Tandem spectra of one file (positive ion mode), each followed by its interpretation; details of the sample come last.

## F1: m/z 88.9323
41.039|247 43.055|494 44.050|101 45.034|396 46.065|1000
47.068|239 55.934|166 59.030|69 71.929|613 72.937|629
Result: Likely iron adduct ion: FeHO2+. (p = 0.97).

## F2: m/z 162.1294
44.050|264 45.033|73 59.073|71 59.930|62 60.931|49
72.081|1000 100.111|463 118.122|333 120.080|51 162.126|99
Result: Low-mass fragments fit 100.111 C6H14N+, 72.081 C4H10N+, 44.050 C2H6N+. Formula: undetermined. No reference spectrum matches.

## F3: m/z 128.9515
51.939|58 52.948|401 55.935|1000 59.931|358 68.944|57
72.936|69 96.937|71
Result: Likely inorganic or metal-containing ion. (p = 0.80).

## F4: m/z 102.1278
41.039|138[C3H5+ (C3H11N lost)] 44.050|232[C2H6N+ (C4H10 lost)] 46.028|57 46.065|583[C2H8N+ (C4H8 lost)] 57.069|89[C4H9+ (C2H7N lost)]
58.065|1000[C3H8N+ (C3H8 lost)] 72.081|208[C4H10N+ (C2H6 lost)] 74.096|721[C4H12N+ (C2H4 lost)] 102.127|765[C6H16N+ (precursor)]
Result: Likely Triethylamine, CCN(CC)CC (C6H15N, [M+H]+). (p = 0.80).
Chance of each structure for C6H15N [M+H]+: Triethylamine, CCN(CC)CC, p=80%; none of these, p=20%

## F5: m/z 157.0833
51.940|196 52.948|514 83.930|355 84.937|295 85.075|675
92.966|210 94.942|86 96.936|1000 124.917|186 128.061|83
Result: Likely inorganic or metal-containing ion. (p = 0.80).

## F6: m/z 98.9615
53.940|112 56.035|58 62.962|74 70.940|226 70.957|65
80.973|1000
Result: Likely inorganic or metal-containing ion. (p = 0.80).

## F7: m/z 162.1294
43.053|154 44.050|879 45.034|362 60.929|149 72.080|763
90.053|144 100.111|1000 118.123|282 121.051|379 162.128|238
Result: Low-mass fragments fit 100.111 C6H14N+, 72.080 C4H10N+, 44.050 C2H6N+. Formula: undetermined. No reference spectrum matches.

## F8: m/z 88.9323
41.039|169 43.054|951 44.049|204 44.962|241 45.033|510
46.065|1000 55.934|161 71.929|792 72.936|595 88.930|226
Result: Likely iron adduct ion: FeHO2+. (p = 0.97).

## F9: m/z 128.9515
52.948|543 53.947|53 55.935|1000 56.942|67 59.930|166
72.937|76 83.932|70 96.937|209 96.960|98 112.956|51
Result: Likely inorganic or metal-containing ion. (p = 0.80).

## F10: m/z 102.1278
41.039|74[C3H5+ (C3H11N lost)] 44.049|66[C2H6N+ (C4H10 lost)] 46.030|54 46.066|313[C2H8N+ (C4H8 lost)] 58.065|1000[C3H8N+ (C3H8 lost)]
72.081|178[C4H10N+ (C2H6 lost)] 74.096|291[C4H12N+ (C2H4 lost)] 102.128|543[C6H16N+ (precursor)]
Result: Likely Triethylamine, CCN(CC)CC (C6H15N, [M+H]+). (p = 0.80).
Chance of each structure for C6H15N [M+H]+: Triethylamine, CCN(CC)CC, p=80%; none of these, p=20%

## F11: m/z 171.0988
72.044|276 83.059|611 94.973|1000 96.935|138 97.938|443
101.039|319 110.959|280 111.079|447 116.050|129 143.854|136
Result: Formula: undetermined. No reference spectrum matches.

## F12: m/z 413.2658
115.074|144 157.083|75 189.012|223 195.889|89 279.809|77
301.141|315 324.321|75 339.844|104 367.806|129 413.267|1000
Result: Ion C24H38NaO4+, likely [M+Na]+ of C24H38O4; structure open.

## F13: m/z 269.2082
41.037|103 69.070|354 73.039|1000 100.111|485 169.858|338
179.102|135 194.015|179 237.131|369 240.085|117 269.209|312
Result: Low-mass fragments fit 69.070 C5H9+. Formula: undetermined. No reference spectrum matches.

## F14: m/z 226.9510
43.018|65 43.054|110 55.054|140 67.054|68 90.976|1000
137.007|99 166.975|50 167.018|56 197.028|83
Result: Low-mass fragments fit 43.018 C2H3O+. Formula: undetermined. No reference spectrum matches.

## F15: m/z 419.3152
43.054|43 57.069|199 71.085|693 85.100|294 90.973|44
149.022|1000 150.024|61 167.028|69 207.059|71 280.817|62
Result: Candidate ion formulas, none certain: C26H43O4+ (score 0.67, explains 51%). The first would be C26H42O4 as [M+H]+. Assuming C26H43O4+: fragment formulas: 149.022 C8H5O3+, 85.100 C6H13+, 71.085 C5H11+, 43.054 C3H7+. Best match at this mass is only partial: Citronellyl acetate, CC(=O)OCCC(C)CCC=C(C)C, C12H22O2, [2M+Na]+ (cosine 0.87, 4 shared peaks).

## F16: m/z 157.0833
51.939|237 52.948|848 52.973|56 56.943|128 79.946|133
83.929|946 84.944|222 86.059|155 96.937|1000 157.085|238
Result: Likely inorganic or metal-containing ion. (p = 0.80).

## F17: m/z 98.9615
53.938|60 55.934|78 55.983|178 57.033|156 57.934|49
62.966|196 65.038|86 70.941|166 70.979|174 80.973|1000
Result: Likely inorganic or metal-containing ion. (p = 0.80).

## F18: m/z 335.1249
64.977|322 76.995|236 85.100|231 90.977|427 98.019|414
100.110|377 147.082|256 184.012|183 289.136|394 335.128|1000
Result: Formula: undetermined. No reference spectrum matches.

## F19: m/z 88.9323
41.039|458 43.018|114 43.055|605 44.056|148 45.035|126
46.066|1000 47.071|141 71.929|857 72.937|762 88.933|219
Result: Likely iron adduct ion: FeHO2+. (p = 0.97).

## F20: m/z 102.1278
44.050|181[C2H6N+ (C4H10 lost)] 46.030|65 46.066|443[C2H8N+ (C4H8 lost)] 57.070|69[C4H9+ (C2H7N lost)] 58.065|1000[C3H8N+ (C3H8 lost)]
72.081|124[C4H10N+ (C2H6 lost)] 74.097|789[C4H12N+ (C2H4 lost)] 102.127|729[C6H16N+ (precursor)]
Result: Likely Triethylamine, CCN(CC)CC (C6H15N, [M+H]+). (p = 0.80).
Chance of each structure for C6H15N [M+H]+: Triethylamine, CCN(CC)CC, p=80%; none of these, p=20%

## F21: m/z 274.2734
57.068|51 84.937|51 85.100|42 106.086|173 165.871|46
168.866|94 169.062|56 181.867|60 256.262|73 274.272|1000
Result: [M+H]+ of C16H35NO2; a weak lead is Lauryldiethanolamine, CCCCCCCCCCCCN(CCO)CCO or something close to it.

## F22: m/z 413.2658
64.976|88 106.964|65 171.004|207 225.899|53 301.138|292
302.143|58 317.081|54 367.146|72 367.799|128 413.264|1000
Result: [M+Na]+ of C24H38O4; a weak lead is Diisooctyl phthalate, CC(C)CCCCCOC(=O)c1ccccc1C(=O)OCCCCCC(C)C or something close to it.

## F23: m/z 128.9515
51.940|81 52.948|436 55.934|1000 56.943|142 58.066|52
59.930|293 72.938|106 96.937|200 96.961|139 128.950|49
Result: Likely inorganic or metal-containing ion. (p = 0.80).

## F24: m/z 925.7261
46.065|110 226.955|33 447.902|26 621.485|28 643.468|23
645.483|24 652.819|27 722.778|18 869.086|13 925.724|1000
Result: Tentative composition C59H98NaO6+.

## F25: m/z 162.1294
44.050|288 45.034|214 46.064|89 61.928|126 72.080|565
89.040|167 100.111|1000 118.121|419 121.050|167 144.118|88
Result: Low-mass fragments fit 100.111 C6H14N+, 72.080 C4H10N+, 46.064 C2H8N+, 44.050 C2H6N+. Formula: undetermined. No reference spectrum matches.

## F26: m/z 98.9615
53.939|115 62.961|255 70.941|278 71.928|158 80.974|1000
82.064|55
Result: Likely inorganic or metal-containing ion. (p = 0.80).

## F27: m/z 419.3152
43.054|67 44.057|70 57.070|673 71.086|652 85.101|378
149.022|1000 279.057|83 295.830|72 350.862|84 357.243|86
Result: Candidate ion formulas, none certain: C26H43O4+ (score 0.80, explains 57%). The first would be C26H42O4 as [M+H]+. Assuming C26H43O4+: assigned ions: 357.243 C23H33O3+, 149.022 C8H5O3+, 85.101 C6H13+, 71.086 C5H11+, 57.070 C4H9+, 43.054 C3H7+. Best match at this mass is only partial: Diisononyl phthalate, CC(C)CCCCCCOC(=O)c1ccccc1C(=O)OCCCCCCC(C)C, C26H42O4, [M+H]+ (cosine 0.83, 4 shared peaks).

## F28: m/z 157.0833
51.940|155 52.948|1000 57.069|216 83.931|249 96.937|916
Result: Likely inorganic or metal-containing ion. (p = 0.80).

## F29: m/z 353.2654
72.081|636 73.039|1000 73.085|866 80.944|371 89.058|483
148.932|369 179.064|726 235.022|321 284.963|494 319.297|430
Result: Low-mass fragments fit 73.039 C2H5N2O+, 72.081 C4H10N+. Formula: undetermined. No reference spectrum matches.

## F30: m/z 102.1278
41.039|78[C3H5+ (C3H11N lost)] 44.049|60[C2H6N+ (C4H10 lost)] 46.065|470[C2H8N+ (C4H8 lost)] 57.071|92[C4H9+ (C2H7N lost)] 58.065|1000[C3H8N+ (C3H8 lost)]
72.081|163[C4H10N+ (C2H6 lost)] 74.097|352[C4H12N+ (C2H4 lost)] 102.128|708[C6H16N+ (precursor)]
Result: Likely Triethylamine, CCN(CC)CC (C6H15N, [M+H]+). (p = 0.80).
Chance of each structure for C6H15N [M+H]+: Triethylamine, CCN(CC)CC, p=80%; none of these, p=20%

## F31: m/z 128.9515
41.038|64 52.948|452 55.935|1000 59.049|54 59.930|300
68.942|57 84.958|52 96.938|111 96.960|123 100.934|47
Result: Likely inorganic or metal-containing ion. (p = 0.80).

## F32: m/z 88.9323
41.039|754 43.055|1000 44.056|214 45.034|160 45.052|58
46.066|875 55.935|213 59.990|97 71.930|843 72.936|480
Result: Likely iron adduct ion: FeHO2+. (p = 0.97).

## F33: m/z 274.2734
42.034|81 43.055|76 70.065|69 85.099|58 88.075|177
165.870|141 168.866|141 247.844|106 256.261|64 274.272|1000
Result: Ion C16H36NO2+, likely [M+H]+ of C16H35NO2; structure open.

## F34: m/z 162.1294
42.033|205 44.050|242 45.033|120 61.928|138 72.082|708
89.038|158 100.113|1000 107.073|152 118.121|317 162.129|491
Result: Low-mass fragments fit 44.050 C2H6N+. Formula: undetermined. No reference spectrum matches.

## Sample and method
Species: Homo sapiens
Mass spectrometer: 6545 Q-TOF LC/MS
Title: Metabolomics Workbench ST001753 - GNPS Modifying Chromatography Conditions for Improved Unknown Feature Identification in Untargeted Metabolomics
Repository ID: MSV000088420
